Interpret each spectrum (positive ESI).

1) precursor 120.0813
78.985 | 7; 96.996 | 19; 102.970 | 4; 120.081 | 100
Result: Ion formula probably C8H10N+. Retention time: 0.7 min.

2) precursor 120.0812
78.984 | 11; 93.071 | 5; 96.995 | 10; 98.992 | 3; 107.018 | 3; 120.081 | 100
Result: Ion formula probably C8H10N+. This scan alone may not settle the call. Retention time: 0.7 min.

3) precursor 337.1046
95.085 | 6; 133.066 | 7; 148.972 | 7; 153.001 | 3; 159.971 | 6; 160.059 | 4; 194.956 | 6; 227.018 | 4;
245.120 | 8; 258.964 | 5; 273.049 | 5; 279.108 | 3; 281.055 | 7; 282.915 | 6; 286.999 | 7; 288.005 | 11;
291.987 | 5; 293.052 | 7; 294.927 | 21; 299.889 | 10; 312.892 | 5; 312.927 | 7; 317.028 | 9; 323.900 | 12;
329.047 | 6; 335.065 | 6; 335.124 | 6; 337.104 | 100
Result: Ion formula C18H18NaO5+; adduct and structure open. Another ion of the same compound would help confirm this. Retention time: 0.7 min.

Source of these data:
Sample origin: Citrus sinensis
Acquired on: maXis 4G
Preparation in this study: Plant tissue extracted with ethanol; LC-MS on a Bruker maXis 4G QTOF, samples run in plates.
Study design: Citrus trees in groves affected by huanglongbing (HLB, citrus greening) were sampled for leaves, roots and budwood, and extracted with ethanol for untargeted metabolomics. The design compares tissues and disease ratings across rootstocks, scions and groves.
Run details: hlb disease rating: 3.5; material: Roots; genotype: rootstock: Swingle; strain: Hamlin
Title: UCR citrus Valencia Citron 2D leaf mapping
